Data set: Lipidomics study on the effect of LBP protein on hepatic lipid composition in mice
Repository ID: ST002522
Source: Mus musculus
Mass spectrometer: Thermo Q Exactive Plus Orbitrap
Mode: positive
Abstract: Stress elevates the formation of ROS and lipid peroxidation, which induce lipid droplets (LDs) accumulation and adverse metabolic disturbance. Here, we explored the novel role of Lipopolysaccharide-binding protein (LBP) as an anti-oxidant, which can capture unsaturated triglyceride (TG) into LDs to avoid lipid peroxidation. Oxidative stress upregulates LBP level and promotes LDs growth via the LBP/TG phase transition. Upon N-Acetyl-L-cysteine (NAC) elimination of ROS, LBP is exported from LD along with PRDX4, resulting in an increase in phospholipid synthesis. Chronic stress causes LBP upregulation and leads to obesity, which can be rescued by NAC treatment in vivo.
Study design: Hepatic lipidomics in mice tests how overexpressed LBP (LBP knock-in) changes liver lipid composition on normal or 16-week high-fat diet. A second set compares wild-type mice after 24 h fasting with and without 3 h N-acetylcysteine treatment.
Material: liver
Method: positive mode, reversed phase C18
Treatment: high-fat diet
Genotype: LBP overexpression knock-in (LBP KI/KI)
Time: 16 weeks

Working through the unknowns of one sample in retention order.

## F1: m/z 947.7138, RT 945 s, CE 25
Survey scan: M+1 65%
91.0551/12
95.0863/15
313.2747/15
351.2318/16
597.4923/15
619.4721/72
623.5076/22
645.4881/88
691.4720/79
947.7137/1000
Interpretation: Ion formula probably C61H96NaO6+.
Peaks:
- 947.7137: precursor
- 645.4881: C41H66NaO4+
- 351.2318: C22H32NaO2+
- 95.0863: C7H11+
- 91.0551: C7H7+

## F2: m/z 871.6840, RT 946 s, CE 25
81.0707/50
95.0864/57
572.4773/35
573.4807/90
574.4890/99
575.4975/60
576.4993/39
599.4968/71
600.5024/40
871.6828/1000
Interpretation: Composition C55H92NaO6+; not identified further. This ion alone may not settle the call. The spectrum may be mixed.

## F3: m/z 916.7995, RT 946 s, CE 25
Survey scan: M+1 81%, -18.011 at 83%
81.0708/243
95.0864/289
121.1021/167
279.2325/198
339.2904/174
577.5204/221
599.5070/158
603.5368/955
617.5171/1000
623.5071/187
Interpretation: Ion formula probably C57H106NO7+.
Peaks:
- 617.5171: C39H69O5+
- 599.5070: C39H67O4+
- 121.1021: C9H13+
- 95.0864: C7H11+
- 81.0708: C6H9+

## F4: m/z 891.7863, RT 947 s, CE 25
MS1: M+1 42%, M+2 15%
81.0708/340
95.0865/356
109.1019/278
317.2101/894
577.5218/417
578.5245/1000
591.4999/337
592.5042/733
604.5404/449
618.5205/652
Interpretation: Ion formula probably C55H104NO7+. The selected precursor is its M+1 isotope peak.

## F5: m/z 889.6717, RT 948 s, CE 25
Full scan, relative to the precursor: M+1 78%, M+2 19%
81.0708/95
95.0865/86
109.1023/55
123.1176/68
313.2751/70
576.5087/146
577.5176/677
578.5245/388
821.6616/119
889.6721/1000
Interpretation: Ion formula probably C55H94KO6+.
Peaks:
- 889.6721: precursor
- 578.5245: C39H71K+•
- 577.5176: C39H70K+
- 576.5087: C39H69K+•
- 313.2751: C19H37O3+
- 123.1176: C9H15+
- 109.1023: C8H13+
- 95.0865: C7H11+
- 81.0708: C6H9+

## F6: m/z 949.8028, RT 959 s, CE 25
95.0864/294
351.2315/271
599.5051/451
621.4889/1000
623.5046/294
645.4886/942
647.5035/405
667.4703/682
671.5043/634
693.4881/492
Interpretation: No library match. Formula: undetermined. Fragments with one fitting formula: 95.0864 C7H11+. The spectrum may be mixed.

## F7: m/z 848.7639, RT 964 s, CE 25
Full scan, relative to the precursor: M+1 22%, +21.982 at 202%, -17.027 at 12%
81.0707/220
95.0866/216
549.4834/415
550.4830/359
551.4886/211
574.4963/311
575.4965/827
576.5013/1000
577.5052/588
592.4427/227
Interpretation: Composition C53H100NO6+; not identified further. The selected precursor is its M+2 isotope peak.

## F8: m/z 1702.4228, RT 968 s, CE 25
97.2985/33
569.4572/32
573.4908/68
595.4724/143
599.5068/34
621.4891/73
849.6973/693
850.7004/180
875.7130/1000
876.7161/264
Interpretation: Ion formula probably C110H189O12+. This ion alone may not settle the call. Some main peaks are unassigned, so the spectrum may be mixed.

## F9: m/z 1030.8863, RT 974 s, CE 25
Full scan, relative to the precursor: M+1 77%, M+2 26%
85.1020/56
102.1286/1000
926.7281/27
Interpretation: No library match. Formula: undetermined. Fragments with one fitting formula: 102.1286 C6H16N+, 85.1020 C6H13+.

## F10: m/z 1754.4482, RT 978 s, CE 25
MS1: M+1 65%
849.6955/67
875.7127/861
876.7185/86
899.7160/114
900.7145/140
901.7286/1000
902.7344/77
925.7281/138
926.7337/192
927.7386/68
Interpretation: Ion formula probably C114H193O12+. This ion alone may not settle the call. Some main peaks are unassigned, so the spectrum may be mixed.

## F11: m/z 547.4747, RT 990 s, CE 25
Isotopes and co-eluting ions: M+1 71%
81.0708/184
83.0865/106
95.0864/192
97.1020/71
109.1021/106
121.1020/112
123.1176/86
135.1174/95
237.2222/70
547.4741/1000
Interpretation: Ion formula probably C35H63O4+.
Peaks:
- 547.4741: precursor
- 135.1174: C10H15+
- 123.1176: C9H15+
- 121.1020: C9H13+
- 109.1021: C8H13+
- 97.1020: C7H13+
- 95.0864: C7H11+
- 83.0865: C6H11+
- 81.0708: C6H9+

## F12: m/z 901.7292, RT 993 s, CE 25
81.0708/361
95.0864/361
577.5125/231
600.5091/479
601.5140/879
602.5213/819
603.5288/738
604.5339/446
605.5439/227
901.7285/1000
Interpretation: C57H98NaO6+; most likely C57H98O6 as [M+Na]+. No structure assigned. The spectrum may be mixed.

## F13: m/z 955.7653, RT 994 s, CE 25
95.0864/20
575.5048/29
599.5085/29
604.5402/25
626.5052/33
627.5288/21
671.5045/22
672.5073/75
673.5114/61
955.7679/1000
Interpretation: Composition C61H102NaO6+; not identified further. The selected precursor is its M+2 isotope peak.

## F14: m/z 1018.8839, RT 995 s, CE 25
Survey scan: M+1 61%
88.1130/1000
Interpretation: Ion formula probably C66H116NO6+. A better scan would help confirm this.

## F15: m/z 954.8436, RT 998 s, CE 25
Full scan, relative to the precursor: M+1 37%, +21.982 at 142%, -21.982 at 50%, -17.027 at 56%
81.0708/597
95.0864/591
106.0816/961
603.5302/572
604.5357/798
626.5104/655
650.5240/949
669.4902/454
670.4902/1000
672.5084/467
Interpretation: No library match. Formula: undetermined. Fragments with one fitting formula: 95.0864 C7H11+, 81.0708 C6H9+.

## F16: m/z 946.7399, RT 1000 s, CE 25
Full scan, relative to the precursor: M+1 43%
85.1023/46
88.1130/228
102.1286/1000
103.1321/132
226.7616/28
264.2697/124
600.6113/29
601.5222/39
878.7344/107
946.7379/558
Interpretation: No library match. Formula: undetermined. Fragments with one fitting formula: 102.1286 C6H16N+, 88.1130 C5H14N+.

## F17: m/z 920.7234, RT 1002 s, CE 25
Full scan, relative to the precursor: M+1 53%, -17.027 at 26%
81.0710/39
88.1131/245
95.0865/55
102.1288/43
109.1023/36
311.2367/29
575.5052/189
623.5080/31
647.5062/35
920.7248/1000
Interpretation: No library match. Formula: undetermined. Fragments with one fitting formula: 109.1023 C8H13+, 102.1288 C6H16N+, 95.0865 C7H11+, 88.1131 C5H14N+, 81.0710 C6H9+.

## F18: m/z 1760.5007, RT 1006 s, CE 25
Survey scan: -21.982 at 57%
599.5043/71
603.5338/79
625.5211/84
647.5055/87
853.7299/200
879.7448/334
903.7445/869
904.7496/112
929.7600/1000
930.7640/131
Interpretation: Ion formula probably C112H200NaO12+. This ion alone may not settle the call. Some main peaks are unassigned, so the spectrum may be mixed.

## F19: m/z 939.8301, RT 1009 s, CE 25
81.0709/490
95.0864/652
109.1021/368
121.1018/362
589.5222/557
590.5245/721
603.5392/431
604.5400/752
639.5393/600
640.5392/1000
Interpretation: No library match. Formula: undetermined. Fragments with one fitting formula: 121.1018 C9H13+, 109.1021 C8H13+, 95.0864 C7H11+, 81.0709 C6H9+.

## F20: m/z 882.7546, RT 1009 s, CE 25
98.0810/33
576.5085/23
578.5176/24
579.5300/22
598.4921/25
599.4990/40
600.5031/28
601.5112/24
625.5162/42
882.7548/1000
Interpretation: Ion formula probably C54H101NNaO6+. This ion alone may not settle the call.

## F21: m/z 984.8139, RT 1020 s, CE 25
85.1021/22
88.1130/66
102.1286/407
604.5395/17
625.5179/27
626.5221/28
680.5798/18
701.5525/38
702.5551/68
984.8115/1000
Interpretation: Composition C63H108NaO6+; not identified further. The selected precursor is its M+1 isotope peak. The spectrum may be mixed.

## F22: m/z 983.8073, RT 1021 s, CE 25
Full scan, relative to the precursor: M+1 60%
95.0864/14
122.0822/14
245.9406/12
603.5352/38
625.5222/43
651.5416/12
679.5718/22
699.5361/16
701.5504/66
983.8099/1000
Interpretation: Composition C63H108NaO6+; not identified further. Likely class: Glycerolipids.
Peaks:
- 983.8099: precursor
- 699.5361: C45H72NaO4+
- 651.5416: C43H71O4+
- 603.5352: C37H72NaO4+
- 95.0864: C7H11+

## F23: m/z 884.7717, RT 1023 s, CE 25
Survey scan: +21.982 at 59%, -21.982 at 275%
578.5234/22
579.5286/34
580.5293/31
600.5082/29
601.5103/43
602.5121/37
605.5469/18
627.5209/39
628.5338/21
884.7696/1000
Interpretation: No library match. Formula: undetermined.

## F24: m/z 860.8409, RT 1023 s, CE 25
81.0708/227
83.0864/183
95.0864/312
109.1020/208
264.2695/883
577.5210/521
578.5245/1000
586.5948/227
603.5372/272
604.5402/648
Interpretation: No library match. Formula: undetermined. Fragments with one fitting formula: 109.1020 C8H13+, 95.0864 C7H11+, 83.0864 C6H11+, 81.0708 C6H9+. The spectrum may be mixed.

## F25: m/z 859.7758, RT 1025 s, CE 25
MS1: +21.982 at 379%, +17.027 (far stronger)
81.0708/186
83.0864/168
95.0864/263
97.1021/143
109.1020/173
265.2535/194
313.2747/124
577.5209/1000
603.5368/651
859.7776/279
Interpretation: Composition C55H103O6+; not identified further.

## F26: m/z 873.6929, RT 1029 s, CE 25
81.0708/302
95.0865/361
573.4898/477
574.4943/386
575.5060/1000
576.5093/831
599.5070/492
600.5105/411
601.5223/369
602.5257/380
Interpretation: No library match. Formula: undetermined. Fragments with one fitting formula: 95.0865 C7H11+, 81.0708 C6H9+.

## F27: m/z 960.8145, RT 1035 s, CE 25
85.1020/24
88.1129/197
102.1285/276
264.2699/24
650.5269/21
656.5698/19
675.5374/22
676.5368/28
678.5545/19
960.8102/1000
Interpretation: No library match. Formula: undetermined. Fragments with one fitting formula: 102.1285 C6H16N+, 88.1129 C5H14N+, 85.1020 C6H13+. The spectrum may be mixed.

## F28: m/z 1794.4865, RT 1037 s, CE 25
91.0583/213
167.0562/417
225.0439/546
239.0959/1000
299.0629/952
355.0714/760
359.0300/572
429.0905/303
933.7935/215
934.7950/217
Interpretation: Reads as siloxane background ion.

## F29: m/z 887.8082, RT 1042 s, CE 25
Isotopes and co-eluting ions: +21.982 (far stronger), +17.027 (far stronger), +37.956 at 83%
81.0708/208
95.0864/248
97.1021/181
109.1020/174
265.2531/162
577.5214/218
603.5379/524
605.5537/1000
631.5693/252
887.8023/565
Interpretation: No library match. Formula: undetermined. Fragments with one fitting formula: 109.1020 C8H13+, 97.1021 C7H13+, 95.0864 C7H11+, 81.0708 C6H9+.

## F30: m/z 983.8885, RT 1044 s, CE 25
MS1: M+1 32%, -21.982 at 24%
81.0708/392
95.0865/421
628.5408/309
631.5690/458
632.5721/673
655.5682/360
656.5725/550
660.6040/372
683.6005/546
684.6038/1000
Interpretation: Composition C63H116NO6+; not identified further. Likely class: Glycerolipids. The selected precursor is its M+1 isotope peak.

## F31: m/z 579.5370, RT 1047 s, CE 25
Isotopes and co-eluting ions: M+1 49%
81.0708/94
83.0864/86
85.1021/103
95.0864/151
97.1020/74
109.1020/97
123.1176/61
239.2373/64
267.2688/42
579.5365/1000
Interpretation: C37H71O4+; most likely C37H72O5 as [M+H-H2O]+. No structure assigned. Likely class: Glycerolipids.
Peaks:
- 579.5365: precursor
- 123.1176: C9H15+
- 109.1020: C8H13+
- 97.1020: C7H13+
- 95.0864: C7H11+
- 85.1021: C6H13+
- 83.0864: C6H11+
- 81.0708: C6H9+

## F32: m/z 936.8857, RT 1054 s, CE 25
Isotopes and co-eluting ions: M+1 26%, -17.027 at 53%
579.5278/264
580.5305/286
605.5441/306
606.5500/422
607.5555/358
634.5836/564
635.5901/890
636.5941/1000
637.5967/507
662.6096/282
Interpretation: Composition C59H116NO6+; not identified further. The selected precursor is its M+2 isotope peak.

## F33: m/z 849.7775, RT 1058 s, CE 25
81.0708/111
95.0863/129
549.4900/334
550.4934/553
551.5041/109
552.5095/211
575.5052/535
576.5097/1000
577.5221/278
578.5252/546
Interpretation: Composition C53H102NO6+; not identified further. The selected precursor is its M+1 isotope peak.

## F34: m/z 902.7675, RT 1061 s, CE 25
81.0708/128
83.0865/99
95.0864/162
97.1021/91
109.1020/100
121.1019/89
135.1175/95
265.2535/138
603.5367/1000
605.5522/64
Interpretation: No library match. Formula: undetermined. Fragments with one fitting formula: 135.1175 C10H15+, 121.1019 C9H13+, 109.1020 C8H13+, 97.1021 C7H13+, 95.0864 C7H11+, 83.0865 C6H11+, 81.0708 C6H9+. The spectrum may be mixed.
